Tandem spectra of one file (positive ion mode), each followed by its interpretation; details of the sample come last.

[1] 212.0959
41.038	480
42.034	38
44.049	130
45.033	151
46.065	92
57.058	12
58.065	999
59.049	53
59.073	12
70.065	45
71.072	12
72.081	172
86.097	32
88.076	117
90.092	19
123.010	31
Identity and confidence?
[M]+ of C7H18NO4S, probably C[N+](C)(CCO)CCCS(=O)(=O)[O-]. Likely class: Organic sulfonic acids and derivatives. Retention 1190 s.
Possible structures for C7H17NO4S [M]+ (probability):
C[N+](C)(CCO)CCCS(=O)(=O)[O-], p=81%
other, p=19%
Fragment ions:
41.038 = C3H5+
44.049 = C2H6N+
45.033 = C2H5O+
46.065 = C2H8N+
58.065 = C3H8N+ dimethyliminium
59.049 = C3H7O+
70.065 = C4H8N+
72.081 = C4H10N+
88.076 = C4H10NO+

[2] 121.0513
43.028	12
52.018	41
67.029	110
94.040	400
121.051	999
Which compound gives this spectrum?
[M+H]+ of C5H4N4, probably Purine, c1ncc2nc[nH]c2n1. Retention 1174 s.
Possible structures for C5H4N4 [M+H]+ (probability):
Purine, c1ncc2nc[nH]c2n1, p=86%
other, p=14%
Fragment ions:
52.018 = C3H2N+
67.029 = C3H3N2+
94.040 = C4H4N3+
121.051 = precursor

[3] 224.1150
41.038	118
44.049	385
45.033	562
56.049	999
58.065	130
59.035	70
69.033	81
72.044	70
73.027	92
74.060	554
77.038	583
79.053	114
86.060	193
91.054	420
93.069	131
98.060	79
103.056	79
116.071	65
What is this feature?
By mass alone: 93.069 C7H9+, 91.054 C7H7+, 86.060 C4H8NO+, 74.060 C3H8NO+, 72.044 C3H6NO+, 58.065 C3H8N+, 56.049 C3H6N+, 44.049 C2H6N+. Possible markers: 91.054 (benzyl or tropylium). Retention 946 s.

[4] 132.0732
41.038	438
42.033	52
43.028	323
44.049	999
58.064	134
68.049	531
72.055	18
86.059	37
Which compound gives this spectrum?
Not annotated. Retention 985 s.

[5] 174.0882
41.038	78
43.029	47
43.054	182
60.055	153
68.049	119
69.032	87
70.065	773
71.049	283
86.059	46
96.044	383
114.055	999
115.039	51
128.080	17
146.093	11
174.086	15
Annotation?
C6H12N3O3+; most likely C6H11N3O3 as [M+H]+. No structure assigned. Likely class: Carboxylic acids and derivatives. Retention 966 s.
Possible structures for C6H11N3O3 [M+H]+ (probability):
2-oxoarginine, N=C(N)NCCCC(=O)C(=O)O, p=48%
5-(hydrazinylmethylideneamino)-2-oxopentanoic acid, NN=CNCCCC(=O)C(=O)O, p=4%
other, p=48%
Fragment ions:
41.038 = C3H5+
43.054 = C3H7+
68.049 = C4H6N+
70.065 = C4H8N+
71.049 = C4H7O+
86.059 = C4H8NO+
96.044 = C5H6NO+
114.055 = C5H8NO2+
115.039 = C5H7O3+
174.086 = precursor

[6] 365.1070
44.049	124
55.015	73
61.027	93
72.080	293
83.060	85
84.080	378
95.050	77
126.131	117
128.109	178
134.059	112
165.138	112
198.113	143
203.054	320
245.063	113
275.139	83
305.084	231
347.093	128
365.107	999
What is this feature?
Neutral losses: C2H4O2 to 305.084. By mass alone: 84.080 C5H10N+, 83.060 C4H7N2+. Possible markers: 84.080 (lysine or pipecolate immonium). Retention 1104 s.

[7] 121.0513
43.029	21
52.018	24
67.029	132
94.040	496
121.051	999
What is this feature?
[M+H]+ of C5H4N4, probably Purine, c1ncc2nc[nH]c2n1. Retention 1117 s.
Possible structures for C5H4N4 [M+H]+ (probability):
Purine, c1ncc2nc[nH]c2n1, p=86%
other, p=14%
Fragment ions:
52.018 = C3H2N+
67.029 = C3H3N2+
94.040 = C4H4N3+
121.051 = precursor

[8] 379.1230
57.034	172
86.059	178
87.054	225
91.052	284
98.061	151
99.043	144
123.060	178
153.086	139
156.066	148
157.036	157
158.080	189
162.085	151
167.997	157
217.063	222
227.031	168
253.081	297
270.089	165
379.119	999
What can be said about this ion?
By mass alone: 57.034 C3H5O+. Retention 1017 s.

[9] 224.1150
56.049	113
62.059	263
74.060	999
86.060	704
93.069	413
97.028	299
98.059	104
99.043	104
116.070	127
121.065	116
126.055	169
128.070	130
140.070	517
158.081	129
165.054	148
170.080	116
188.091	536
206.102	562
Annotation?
C8H18NO6+; most likely C8H17NO6 as [M+H]+. No structure assigned. Likely class: Organooxygen compounds. Retention 1006 s.
Fragment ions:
56.049 = C3H6N+
62.059 = C2H8NO+
74.060 = C3H8NO+
86.060 = C4H8NO+
93.069 = C7H9+
97.028 = C5H5O2+
98.059 = C5H8NO+
99.043 = C5H7O2+
116.070 = C5H10NO2+
126.055 = C6H8NO2+
128.070 = C6H10NO2+
140.070 = C7H10NO2+
158.081 = C7H12NO3+
170.080 = C8H12NO3+
188.091 = C8H14NO4+
206.102 = C8H16NO5+

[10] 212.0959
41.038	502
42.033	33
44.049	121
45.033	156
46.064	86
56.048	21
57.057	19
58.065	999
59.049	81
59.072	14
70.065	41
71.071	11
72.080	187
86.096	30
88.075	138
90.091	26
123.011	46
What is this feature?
[M]+ of C7H18NO4S, probably C[N+](C)(CCO)CCCS(=O)(=O)[O-]. Likely class: Organic sulfonic acids and derivatives. Retention 1126 s.
Possible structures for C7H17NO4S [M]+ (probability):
C[N+](C)(CCO)CCCS(=O)(=O)[O-], p=81%
other, p=19%
Fragment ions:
41.038 = C3H5+
44.049 = C2H6N+
45.033 = C2H5O+
46.064 = C2H8N+
58.065 = C3H8N+ dimethyliminium
59.049 = C3H7O+
70.065 = C4H8N+
72.080 = C4H10N+
88.075 = C4H10NO+
123.011 = C3H7O3S+

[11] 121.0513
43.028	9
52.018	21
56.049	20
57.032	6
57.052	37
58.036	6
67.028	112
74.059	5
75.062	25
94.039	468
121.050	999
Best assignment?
[M+H]+ of C5H4N4, probably Purine, c1ncc2nc[nH]c2n1. Retention 990 s.
Possible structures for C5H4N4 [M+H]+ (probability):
Purine, c1ncc2nc[nH]c2n1, p=85%
other, p=15%
Fragment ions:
52.018 = C3H2N+
67.028 = C3H3N2+
94.039 = C4H4N3+
121.050 = precursor

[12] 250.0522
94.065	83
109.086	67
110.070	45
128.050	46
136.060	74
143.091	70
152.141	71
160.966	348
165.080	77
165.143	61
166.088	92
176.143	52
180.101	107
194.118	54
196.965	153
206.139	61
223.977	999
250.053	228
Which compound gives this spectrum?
Likely inorganic or metal-containing ion. A better scan would help confirm this. Retention 1157 s.

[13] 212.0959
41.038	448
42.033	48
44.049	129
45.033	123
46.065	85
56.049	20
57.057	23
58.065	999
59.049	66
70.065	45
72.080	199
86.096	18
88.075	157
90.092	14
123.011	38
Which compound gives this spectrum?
[M]+ of C7H18NO4S, probably C[N+](C)(CCO)CCCS(=O)(=O)[O-]. Likely class: Organic sulfonic acids and derivatives. Retention 1093 s.
Possible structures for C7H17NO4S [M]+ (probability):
C[N+](C)(CCO)CCCS(=O)(=O)[O-], p=81%
other, p=19%
Fragment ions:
41.038 = C3H5+
42.033 = C2H4N+
44.049 = C2H6N+
45.033 = C2H5O+
46.065 = C2H8N+
58.065 = C3H8N+ dimethyliminium
59.049 = C3H7O+
70.065 = C4H8N+
72.080 = C4H10N+
88.075 = C4H10NO+

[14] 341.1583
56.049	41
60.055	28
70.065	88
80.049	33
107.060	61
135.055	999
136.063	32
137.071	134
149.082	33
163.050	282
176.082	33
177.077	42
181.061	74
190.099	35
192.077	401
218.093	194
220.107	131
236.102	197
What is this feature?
By mass alone: 137.071 C7H9N2O+, 107.060 C6H7N2+, 70.065 C4H8N+. Ranked ion formulas (unconfirmed): C13H21N6O5+ (score 0.19, explains 95%). Retention 960 s.

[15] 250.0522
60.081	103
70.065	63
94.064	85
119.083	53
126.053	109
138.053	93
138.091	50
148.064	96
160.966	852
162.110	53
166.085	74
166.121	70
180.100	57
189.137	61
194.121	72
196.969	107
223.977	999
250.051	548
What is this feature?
Likely inorganic or metal-containing ion. A better scan would help confirm this. Retention 1188 s.

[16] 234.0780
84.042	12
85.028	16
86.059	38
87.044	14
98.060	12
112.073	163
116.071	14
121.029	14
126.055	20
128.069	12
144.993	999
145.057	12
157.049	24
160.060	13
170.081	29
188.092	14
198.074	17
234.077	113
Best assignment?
C7H17NNaO4S+; most likely C7H17NO4S as [M+Na]+. No structure assigned. Likely class: Organic sulfonic acids and derivatives. Retention 934 s.
Possible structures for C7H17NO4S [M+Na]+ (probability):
C[N+](C)(CCO)CCCS(=O)(=O)[O-], p=49%
other, p=51%
Fragment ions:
112.073 = C4H11NNaO+
144.993 = C3H6NaO3S+
234.077 = precursor

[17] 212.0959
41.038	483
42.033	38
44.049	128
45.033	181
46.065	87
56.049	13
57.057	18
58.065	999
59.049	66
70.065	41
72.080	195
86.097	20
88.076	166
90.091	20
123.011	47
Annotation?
[M]+ of C7H18NO4S, probably C[N+](C)(CCO)CCCS(=O)(=O)[O-]. Likely class: Organic sulfonic acids and derivatives. Retention 1156 s.
Possible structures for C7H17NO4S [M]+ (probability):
C[N+](C)(CCO)CCCS(=O)(=O)[O-], p=81%
other, p=19%
Fragment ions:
41.038 = C3H5+
44.049 = C2H6N+
45.033 = C2H5O+
46.065 = C2H8N+
58.065 = C3H8N+ dimethyliminium
59.049 = C3H7O+
70.065 = C4H8N+
72.080 = C4H10N+
88.076 = C4H10NO+
123.011 = C3H7O3S+

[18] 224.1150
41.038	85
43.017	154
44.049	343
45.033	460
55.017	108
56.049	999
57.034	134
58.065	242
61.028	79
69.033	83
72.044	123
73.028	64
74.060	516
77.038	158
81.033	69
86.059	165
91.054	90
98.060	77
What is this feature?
By mass alone: 91.054 C7H7+, 77.038 C6H5+, 74.060 C3H8NO+, 73.028 C3H5O2+, 72.044 C3H6NO+, 61.028 C2H5O2+, 58.065 C3H8N+, 57.034 C3H5O+, 56.049 C3H6N+, 45.033 C2H5O+, 44.049 C2H6N+, 43.017 C2H3O+, 41.038 C3H5+. Retention 975 s.

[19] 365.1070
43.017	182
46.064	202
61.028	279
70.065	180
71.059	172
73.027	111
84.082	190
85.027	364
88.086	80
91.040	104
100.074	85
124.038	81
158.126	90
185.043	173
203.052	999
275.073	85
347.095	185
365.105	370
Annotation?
Neutral losses: H2O to 347.095, C6H10O5 to 203.052, C6H12O6 to 185.043. By mass alone: 70.065 C4H8N+, 61.028 C2H5O2+. Possible markers: 70.065 (proline immonium). Retention 1024 s.

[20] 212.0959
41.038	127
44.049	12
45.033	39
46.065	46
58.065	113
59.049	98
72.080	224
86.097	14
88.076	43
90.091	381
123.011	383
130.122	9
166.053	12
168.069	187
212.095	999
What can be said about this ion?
Composition C7H18NO4S+; not identified further. Likely class: Organic sulfonic acids and derivatives. Retention 1033 s.
Possible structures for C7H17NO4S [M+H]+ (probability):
C[N+](C)(CCO)CCCS(=O)(=O)[O-], p=30%
other, p=70%
Fragment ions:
41.038 = C3H5+
45.033 = C2H5O+
46.065 = C2H8N+
58.065 = C3H8N+
59.049 = C3H7O+
72.080 = C4H10N+
88.076 = C4H10NO+
90.091 = C4H12NO+
123.011 = C3H7O3S+
168.069 = C5H14NO3S+
212.095 = precursor

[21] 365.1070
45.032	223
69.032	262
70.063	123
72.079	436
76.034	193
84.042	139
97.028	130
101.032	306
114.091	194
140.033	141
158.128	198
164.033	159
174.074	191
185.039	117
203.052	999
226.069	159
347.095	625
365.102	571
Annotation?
Neutral losses: H2O to 347.095, C6H10O5 to 203.052. By mass alone: 158.128 C7H16N3O+, 114.091 C6H12NO+, 97.028 C5H5O2+. Retention 1057 s.

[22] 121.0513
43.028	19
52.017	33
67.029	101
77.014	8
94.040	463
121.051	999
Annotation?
[M+H]+ of C5H4N4, probably Purine, c1ncc2nc[nH]c2n1. Retention 1015 s.
Possible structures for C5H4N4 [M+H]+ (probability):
Purine, c1ncc2nc[nH]c2n1, p=86%
other, p=14%
Fragment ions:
52.017 = C3H2N+
67.029 = C3H3N2+
94.040 = C4H4N3+
121.051 = precursor

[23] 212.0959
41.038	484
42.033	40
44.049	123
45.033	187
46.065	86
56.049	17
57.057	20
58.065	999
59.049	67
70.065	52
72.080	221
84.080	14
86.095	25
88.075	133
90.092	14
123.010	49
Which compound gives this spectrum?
[M]+ of C7H18NO4S, probably C[N+](C)(CCO)CCCS(=O)(=O)[O-]. Likely class: Organic sulfonic acids and derivatives. Retention 941 s.
Possible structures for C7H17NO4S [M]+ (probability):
C[N+](C)(CCO)CCCS(=O)(=O)[O-], p=81%
other, p=19%
Fragment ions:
41.038 = C3H5+
44.049 = C2H6N+
45.033 = C2H5O+
46.065 = C2H8N+
58.065 = C3H8N+ dimethyliminium
59.049 = C3H7O+
70.065 = C4H8N+
72.080 = C4H10N+
88.075 = C4H10NO+
123.010 = C3H7O3S+

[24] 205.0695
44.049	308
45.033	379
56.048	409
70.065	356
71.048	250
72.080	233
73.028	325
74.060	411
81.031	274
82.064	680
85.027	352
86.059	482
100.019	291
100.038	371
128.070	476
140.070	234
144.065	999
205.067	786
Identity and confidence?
By mass alone: 144.065 C6H10NO3+, 140.070 C7H10NO2+, 128.070 C6H10NO2+, 74.060 C3H8NO+, 70.065 C4H8N+, 44.049 C2H6N+. Possible markers: 70.065 (proline immonium). Retention 956 s.

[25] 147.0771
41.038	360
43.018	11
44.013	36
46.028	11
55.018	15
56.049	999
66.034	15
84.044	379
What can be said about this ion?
[M+H]+ of C5H10N2O3, probably Glutamine, NC(=O)CCC(N)C(=O)O. Likely class: Carboxylic acids and derivatives. Retention 1032 s.
Possible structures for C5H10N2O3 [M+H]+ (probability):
Glutamine, NC(=O)CCC(N)C(=O)O, p=88%
other, p=12%
Fragment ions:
41.038 = C3H5+
56.049 = C3H6N+
84.044 = C4H6NO+

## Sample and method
Sample origin: Mus musculus
MS platform: Agilent 6545 series quadrupole
Material: feces
Strain: C57BL/6
Mouse group: A
Time: day 8
Dataset: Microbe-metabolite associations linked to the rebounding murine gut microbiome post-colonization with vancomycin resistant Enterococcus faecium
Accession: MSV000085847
